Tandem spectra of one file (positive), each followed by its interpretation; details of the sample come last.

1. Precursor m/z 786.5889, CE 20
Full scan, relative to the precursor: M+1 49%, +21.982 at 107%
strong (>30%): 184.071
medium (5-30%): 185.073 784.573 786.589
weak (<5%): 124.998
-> Composition C44H85NO8P+; not identified further. A better scan would help confirm this. Elutes at 1081 s.
Peaks: m/z 786.589 C44H85NO8P+ precursor | m/z 184.071 C5H15NO4P+

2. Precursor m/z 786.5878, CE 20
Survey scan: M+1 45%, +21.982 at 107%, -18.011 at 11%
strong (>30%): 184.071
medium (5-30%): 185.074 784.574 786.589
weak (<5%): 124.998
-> Ion formula probably C44H85NO8P+. A better scan would help confirm this. Elutes at 1081 s.
Peaks: m/z 786.589 C44H85NO8P+ precursor | m/z 184.071 C5H15NO4P+

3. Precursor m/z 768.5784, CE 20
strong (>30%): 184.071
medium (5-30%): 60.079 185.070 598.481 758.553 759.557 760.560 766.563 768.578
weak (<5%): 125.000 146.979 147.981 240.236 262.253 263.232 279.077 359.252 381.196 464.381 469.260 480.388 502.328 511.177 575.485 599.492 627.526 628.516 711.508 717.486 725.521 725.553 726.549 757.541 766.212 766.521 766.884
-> Ion formula probably C44H83NO7P+. The spectrum may be mixed. Elutes at 1081 s.
Peaks: m/z 768.578 C44H83NO7P+ precursor | m/z 598.481 C31H69NO7P+ loss of C13H14 | m/z 184.071 C5H15NO4P+ | m/z 60.079 C3H10N+

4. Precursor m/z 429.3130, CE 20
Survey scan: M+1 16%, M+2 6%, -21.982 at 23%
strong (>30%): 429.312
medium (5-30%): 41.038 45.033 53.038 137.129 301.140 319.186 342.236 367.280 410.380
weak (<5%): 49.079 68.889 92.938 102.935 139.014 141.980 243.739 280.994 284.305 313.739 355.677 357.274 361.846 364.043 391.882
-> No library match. Formula candidates: C22H46NaO6+, score 0.09. Low-mass fragments fit 45.033 C2H5O+, 41.038 C3H5+. Elutes at 1081 s.

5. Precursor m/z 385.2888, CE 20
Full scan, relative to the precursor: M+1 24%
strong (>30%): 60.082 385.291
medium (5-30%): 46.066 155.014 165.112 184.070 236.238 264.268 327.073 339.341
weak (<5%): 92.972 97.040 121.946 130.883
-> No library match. Formula: undetermined. Low-mass fragments fit 97.040 C4H5N2O+, 60.082 C3H10N+, 46.066 C2H8N+. Elutes at 1081 s.

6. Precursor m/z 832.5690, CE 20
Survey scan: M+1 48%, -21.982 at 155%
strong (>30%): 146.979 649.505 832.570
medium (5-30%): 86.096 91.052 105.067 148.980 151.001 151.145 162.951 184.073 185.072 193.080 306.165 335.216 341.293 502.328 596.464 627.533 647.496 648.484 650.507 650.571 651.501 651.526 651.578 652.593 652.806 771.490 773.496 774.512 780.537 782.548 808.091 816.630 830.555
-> Ion formula probably C46H84NNaO8P+. A better scan would help confirm this. Elutes at 1081 s.
Peaks: m/z 832.570 C46H84NNaO8P+ precursor | m/z 193.080 C9H14NaO3+ | m/z 86.096 C5H12N+

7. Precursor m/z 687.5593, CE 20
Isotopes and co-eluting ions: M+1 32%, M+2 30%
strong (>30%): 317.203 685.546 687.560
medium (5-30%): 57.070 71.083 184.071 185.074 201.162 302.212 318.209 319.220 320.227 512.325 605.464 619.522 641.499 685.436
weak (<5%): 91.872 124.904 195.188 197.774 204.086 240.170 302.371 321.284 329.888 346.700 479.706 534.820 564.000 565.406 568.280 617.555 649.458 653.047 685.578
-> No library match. Formula: undetermined. Low-mass fragments fit 71.083 C5H11+, 57.070 C4H9+. Elutes at 1081 s.

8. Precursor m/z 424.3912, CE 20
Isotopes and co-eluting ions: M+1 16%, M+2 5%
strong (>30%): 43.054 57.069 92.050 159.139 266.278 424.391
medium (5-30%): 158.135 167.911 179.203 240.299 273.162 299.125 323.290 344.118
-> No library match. Formula: undetermined. Low-mass fragments fit 159.139 C9H19O2+, 57.069 C4H9+, 43.054 C3H7+. Elutes at 1081 s.

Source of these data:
Organism or sample type: Homo sapiens
Instrument: Bruker TIMS tof MS
Material: urine
Extract: FASP filtrate
This injection: factor: Metabolite peak Area; sample source: Urine
Project: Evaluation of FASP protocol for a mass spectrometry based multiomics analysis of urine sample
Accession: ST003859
